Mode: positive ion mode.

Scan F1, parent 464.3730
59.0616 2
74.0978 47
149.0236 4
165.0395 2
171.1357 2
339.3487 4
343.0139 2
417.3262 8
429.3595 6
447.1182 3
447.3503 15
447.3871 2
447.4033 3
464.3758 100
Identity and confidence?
Best ion formula, uncertain: C28H50NO4+. It comes off at 5.3 min.

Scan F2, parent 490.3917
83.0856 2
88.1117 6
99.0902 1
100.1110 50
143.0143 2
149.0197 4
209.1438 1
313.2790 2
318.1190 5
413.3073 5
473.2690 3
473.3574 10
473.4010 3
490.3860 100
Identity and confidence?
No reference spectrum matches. Formula: undetermined. Small ions: 100.1110 C6H14N+, 88.1117 C5H14N+. It comes off at 6.4 min.

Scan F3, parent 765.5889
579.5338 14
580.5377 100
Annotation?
Probably SM 37:2;O2, C42H83N2O6P, as [M+Na]+. Another ion of the same compound would help confirm this. It comes off at 6.5 min.
Assigned peaks: 580.5377: C38H71NNaO+

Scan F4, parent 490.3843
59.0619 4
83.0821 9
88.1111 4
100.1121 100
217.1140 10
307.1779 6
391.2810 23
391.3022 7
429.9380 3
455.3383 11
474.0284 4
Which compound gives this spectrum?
Likely formula C30H51NO4 ([M+H]+, ion C30H52NO4+). It comes off at 6.6 min.
Assigned peaks: 100.1121: C6H14N+ | 391.2810: C24H39O4+ (loss of C6H13N) | 391.3022: C28H39O+ (loss of C2H13NO3)

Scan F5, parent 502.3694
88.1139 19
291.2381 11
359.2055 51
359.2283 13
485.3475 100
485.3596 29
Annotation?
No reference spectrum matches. Tentative formulas, best first: C27H52NO7+ (score 0.09, explains 71%). It comes off at 6.7 min.

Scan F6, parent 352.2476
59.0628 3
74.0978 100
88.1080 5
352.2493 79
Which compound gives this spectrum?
Ion formula C20H34NO4+; adduct and structure open. A better scan would help confirm this. It comes off at 6.7 min.

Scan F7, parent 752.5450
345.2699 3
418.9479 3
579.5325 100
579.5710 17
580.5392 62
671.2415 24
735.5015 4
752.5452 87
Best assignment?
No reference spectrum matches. Tentative formulas, best first: C39H79NO10P+ (score 0.14, explains 80%). It comes off at 6.7 min.

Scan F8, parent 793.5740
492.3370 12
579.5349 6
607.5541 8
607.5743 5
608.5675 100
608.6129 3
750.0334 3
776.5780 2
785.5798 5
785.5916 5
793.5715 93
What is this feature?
Best ion formula, uncertain: C44H83NaO8P+. Another ion of the same compound would help confirm this. It comes off at 7.1 min.
Assigned peaks: 607.5743: C41H76NaO+ | 793.5715: C44H83NaO8P+ precursor

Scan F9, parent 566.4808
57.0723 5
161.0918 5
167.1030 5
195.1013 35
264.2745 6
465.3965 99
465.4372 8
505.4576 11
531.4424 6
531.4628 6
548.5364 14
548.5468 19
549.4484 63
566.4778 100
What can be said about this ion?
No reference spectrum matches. Tentative formulas, best first: C34H64NO5+ (score 0.16, explains 54%). It comes off at 7.4 min.

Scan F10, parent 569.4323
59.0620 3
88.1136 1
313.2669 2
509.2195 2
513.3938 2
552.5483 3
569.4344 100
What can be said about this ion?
Ion formula C35H62KO3+; adduct and structure open. Another ion of the same compound would help confirm this. It comes off at 8.2 min.

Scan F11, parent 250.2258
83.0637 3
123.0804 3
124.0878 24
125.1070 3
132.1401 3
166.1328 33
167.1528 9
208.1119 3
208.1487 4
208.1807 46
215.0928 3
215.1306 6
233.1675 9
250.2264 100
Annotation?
Likely formula C15H27N3 ([M+H]+, ion C15H28N3+). It comes off at 8.3 min.
Assigned peaks: 124.0878: C6H10N3+ | 125.1070: C7H13N2+ | 166.1328: C9H16N3+ (loss of C6H12) | 167.1528: C10H19N2+ (loss of C5H9N) | 208.1807: C12H22N3+ (loss of C3H6) | 250.2264: C15H28N3+ precursor

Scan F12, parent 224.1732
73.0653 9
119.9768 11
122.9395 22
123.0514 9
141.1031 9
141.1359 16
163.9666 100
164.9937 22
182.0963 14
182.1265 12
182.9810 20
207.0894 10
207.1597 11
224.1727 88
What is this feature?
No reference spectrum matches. Formula: undetermined. Mass differences fit C3H6 to 182.1265. It comes off at 9.1 min.

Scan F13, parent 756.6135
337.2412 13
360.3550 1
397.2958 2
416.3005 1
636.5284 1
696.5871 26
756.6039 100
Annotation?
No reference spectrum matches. Tentative formulas, best first: C47H82NO6+ (score 0.42, explains 93%). It comes off at 9.3 min.

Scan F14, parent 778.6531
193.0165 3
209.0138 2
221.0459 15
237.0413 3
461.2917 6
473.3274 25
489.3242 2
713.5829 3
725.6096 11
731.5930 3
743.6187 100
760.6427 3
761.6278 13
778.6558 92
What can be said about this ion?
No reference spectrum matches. Formula: undetermined. Mass differences fit NH3 to 761.6278, H2O + NH3 to 743.6187. It comes off at 9.5 min.

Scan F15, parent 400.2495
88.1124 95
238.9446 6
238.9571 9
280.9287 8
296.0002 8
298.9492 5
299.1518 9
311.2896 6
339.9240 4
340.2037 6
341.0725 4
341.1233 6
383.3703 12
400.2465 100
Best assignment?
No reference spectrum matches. Tentative formulas, best first: C24H34NO4+ (score 0.08, explains 35%). Small ions: 88.1124 C5H14N+. It comes off at 9.6 min.

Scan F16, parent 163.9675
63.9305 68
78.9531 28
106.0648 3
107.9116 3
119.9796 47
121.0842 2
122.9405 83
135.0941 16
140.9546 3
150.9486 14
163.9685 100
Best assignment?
Likely inorganic or metal-containing ion. It comes off at 9.7 min.

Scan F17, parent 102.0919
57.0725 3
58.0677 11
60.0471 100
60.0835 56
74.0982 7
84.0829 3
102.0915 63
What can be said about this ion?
Best ion formula, uncertain: C5H12NO+. It comes off at 9.8 min.

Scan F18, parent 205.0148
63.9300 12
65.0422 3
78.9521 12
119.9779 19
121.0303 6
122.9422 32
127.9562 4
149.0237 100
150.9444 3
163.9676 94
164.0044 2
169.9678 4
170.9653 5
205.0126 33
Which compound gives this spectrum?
Likely formula C10H4O5 ([M+H]+, ion C10H5O5+). Much of the strong signal is not assigned to this ion. It comes off at 9.8 min.

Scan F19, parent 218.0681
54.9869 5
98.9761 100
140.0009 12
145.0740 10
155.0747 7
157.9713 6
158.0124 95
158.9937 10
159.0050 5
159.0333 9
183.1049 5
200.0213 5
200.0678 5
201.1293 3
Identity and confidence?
Reads as calcium adduct ion (CaC5H17NO4Na+). It comes off at 9.8 min.

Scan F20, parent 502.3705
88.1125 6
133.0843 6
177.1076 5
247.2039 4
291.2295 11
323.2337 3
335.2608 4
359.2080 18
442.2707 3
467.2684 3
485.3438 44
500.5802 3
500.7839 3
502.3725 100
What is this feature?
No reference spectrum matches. Formula: undetermined. Mass differences fit NH3 to 485.3438. Small ions: 88.1125 C5H14N+. It comes off at 9.9 min.

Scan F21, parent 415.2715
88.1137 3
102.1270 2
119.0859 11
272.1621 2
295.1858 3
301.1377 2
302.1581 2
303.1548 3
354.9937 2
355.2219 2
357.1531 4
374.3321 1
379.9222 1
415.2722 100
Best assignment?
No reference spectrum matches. Formula: undetermined. Small ions: 119.0859 C9H11+, 102.1270 C6H16N+. It comes off at 9.9 min.

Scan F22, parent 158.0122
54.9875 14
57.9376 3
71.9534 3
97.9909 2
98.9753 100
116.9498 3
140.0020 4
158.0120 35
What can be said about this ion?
Likely inorganic or metal-containing ion. It comes off at 10.0 min.

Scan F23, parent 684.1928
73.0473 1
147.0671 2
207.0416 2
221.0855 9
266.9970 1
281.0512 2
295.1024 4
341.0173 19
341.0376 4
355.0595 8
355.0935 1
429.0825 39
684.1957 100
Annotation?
Likely siloxane background ion. It comes off at 10.4 min.

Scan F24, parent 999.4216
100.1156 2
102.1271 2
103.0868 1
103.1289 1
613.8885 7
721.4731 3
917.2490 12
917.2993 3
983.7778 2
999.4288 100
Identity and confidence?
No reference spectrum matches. Formula: undetermined. Small ions: 103.0868 C4H11N2O+, 102.1271 C6H16N+. It comes off at 10.5 min.

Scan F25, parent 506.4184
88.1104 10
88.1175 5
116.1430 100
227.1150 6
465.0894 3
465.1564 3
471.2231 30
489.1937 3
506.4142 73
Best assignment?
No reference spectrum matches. Tentative formulas, best first: C31H56NO4+ (score 0.11, explains 43%). Small ions: 116.1430 C7H18N+. It comes off at 11.1 min.

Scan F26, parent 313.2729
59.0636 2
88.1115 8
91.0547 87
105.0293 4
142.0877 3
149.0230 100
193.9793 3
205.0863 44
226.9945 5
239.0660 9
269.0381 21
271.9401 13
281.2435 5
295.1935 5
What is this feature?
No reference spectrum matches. Formula: undetermined. Small ions: 91.0547 C7H7+, 88.1115 C5H14N+. Possible markers: 91.0547 (benzyl or tropylium). It comes off at 11.4 min.

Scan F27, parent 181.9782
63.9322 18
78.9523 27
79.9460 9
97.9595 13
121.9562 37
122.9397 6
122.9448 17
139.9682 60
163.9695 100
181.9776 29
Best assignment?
Likely inorganic or metal-containing ion. It comes off at 11.7 min.

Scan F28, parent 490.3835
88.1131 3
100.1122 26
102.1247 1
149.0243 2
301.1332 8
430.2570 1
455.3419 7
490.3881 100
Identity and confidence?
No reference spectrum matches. Formula: undetermined. Small ions: 100.1122 C6H14N+, 88.1131 C5H14N+. It comes off at 12.0 min.

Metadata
Sample metadata: method: positive mode QTOF lipidomics; material: lipid standard mixture; run type: standard
Study: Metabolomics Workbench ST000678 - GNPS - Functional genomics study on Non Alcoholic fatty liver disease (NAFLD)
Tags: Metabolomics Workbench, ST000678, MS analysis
